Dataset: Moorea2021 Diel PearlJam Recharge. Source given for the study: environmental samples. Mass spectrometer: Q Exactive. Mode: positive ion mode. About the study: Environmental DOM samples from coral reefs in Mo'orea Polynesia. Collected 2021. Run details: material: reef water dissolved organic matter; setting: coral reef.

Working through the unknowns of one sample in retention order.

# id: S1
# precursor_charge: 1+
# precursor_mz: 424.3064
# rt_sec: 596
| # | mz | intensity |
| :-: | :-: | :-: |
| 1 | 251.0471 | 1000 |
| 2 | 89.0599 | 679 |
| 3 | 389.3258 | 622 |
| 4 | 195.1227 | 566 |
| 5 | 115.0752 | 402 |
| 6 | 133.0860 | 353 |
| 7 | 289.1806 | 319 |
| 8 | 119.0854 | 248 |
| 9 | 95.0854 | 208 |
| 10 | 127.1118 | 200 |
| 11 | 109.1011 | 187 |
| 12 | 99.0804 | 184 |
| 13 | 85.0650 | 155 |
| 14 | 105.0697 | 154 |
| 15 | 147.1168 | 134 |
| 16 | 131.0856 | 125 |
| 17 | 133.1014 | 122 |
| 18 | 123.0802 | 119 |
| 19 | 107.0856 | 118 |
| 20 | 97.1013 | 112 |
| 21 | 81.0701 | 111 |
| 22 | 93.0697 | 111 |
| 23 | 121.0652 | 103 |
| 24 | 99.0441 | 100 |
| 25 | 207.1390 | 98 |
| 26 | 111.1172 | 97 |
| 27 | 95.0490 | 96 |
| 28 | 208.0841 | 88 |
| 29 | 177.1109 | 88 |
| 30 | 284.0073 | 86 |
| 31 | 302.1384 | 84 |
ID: Ion formula probably C24H42NO5+. (p = 0.69).
Peaks: 81.0701 C6H9+; 85.0650 C5H9O+; 93.0697 C7H9+; 95.0490 C6H7O+; 95.0854 C7H11+; 97.1013 C7H13+; 99.0441 C5H7O2+; 99.0804 C6H11O+; 105.0697 C8H9+; 107.0856 C8H11+; 109.1011 C8H13+; 111.1172 C8H15+; 115.0752 C6H11O2+; 119.0854 C9H11+; 121.0652 C8H9O+; 123.0802 C8H11O+; 127.1118 C8H15O+; 131.0856 C10H11+; 133.1014 C10H13+; 147.1168 C11H15+; 195.1227 C8H19O5+; 207.1390 C13H19O2+

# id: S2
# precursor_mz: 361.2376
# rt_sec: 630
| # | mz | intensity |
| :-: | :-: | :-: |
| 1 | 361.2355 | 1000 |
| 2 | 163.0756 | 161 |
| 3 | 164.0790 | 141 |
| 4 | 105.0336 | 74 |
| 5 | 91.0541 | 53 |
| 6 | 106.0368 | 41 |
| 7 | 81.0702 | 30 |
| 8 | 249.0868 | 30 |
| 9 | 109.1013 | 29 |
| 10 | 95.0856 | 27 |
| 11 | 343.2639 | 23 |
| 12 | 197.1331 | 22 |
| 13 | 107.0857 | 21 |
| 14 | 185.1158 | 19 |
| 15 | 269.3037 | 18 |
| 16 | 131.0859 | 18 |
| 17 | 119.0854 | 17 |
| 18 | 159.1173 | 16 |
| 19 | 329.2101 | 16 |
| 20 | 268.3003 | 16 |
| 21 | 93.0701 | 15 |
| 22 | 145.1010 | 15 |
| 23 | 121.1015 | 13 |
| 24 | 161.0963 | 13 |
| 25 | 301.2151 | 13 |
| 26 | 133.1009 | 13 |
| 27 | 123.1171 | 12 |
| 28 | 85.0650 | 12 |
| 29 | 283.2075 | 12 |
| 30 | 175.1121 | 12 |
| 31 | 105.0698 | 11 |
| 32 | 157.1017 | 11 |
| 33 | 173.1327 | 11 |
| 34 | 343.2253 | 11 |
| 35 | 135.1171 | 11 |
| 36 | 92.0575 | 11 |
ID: Low-mass fragments fit 173.1327 C13H17+, 159.1173 C12H15+, 157.1017 C12H13+, 145.1010 C11H13+, 135.1171 C10H15+, 133.1009 C10H13+, 131.0859 C10H11+, 123.1171 C9H15+, 121.1015 C9H13+, 119.0854 C9H11+, 109.1013 C8H13+, 107.0857 C8H11+, 105.0698 C8H9+, 95.0856 C7H11+, 93.0701 C7H9+, 91.0541 C7H7+, 85.0650 C5H9O+, 81.0702 C6H9+.

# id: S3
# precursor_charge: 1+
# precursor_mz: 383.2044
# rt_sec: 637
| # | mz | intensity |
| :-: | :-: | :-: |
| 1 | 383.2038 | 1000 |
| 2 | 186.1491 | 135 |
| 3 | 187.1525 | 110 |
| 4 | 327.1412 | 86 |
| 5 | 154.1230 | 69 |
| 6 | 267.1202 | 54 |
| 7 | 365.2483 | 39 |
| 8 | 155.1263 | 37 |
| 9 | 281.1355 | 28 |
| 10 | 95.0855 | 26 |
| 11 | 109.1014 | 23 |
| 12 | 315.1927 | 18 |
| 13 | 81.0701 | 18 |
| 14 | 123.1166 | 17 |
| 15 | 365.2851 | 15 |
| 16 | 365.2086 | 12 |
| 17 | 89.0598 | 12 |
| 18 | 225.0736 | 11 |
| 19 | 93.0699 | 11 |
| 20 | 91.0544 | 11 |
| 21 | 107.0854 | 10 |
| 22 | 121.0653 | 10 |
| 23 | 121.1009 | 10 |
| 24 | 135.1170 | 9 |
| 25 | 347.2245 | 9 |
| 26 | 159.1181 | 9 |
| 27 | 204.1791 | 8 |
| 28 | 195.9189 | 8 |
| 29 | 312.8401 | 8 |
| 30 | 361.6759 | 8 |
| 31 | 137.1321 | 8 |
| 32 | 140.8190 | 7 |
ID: Ion formula probably C18H32NaO7+. A better scan would help confirm this.

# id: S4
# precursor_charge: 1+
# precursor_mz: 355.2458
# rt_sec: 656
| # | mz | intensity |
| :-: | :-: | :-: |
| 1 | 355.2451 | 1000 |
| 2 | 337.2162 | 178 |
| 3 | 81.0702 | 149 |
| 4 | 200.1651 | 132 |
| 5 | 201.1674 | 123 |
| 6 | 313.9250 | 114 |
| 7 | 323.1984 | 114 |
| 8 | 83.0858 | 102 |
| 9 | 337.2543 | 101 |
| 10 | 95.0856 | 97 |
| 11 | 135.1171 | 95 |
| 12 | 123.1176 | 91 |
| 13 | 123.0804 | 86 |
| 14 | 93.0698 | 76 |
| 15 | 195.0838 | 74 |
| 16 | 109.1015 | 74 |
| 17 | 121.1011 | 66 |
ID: C18H36NaO5+; most likely C18H36O5 as [M+Na]+. No structure assigned. Another ion of the same compound would help confirm this. (p = 0.85).
Peaks: 81.0702 C6H9+; 83.0858 C6H11+; 93.0698 C7H9+; 95.0856 C7H11+; 109.1015 C8H13+; 121.1011 C9H13+; 123.0804 C8H11O+; 123.1176 C9H15+; 135.1171 C10H15+; 355.2451 precursor

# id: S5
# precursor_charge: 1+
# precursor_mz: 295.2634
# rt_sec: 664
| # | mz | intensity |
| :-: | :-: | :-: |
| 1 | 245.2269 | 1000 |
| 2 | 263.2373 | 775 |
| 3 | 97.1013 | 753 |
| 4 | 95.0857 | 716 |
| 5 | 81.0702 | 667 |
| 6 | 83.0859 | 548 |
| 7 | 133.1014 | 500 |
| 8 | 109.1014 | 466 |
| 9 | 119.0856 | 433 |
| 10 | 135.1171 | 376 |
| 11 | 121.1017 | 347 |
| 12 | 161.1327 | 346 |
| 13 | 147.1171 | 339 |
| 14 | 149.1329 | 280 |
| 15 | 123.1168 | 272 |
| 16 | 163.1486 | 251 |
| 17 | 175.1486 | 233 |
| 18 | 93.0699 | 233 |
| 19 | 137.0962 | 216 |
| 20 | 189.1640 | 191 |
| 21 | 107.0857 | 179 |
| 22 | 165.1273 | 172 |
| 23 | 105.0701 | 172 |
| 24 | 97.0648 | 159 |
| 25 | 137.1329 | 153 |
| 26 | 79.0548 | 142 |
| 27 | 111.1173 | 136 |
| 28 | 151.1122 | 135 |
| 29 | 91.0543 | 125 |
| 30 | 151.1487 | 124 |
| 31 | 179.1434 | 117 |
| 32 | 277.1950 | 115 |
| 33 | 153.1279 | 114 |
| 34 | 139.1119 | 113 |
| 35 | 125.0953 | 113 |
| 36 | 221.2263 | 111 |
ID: C19H35O2+; most likely C19H34O2 as [M+H]+. No structure assigned. (p = 0.83).
Peaks: 79.0548 C6H7+; 81.0702 C6H9+; 83.0859 C6H11+; 91.0543 C7H7+; 93.0699 C7H9+; 95.0857 C7H11+; 97.0648 C6H9O+; 97.1013 C7H13+; 105.0701 C8H9+; 107.0857 C8H11+; 109.1014 C8H13+; 111.1173 C8H15+; 119.0856 C9H11+; 121.1017 C9H13+; 123.1168 C9H15+; 125.0953 C8H13O+; 133.1014 C10H13+; 135.1171 C10H15+; 137.0962 C9H13O+; 137.1329 C10H17+; 139.1119 C9H15O+; 147.1171 C11H15+; 149.1329 C11H17+; 151.1122 C10H15O+; 151.1487 C11H19+; 153.1279 C10H17O+; 161.1327 C12H17+; 163.1486 C12H19+; 165.1273 C11H17O+; 179.1434 C12H19O+; 221.2263 C16H29+; 245.2269 C18H29+; 263.2373 C18H31O+
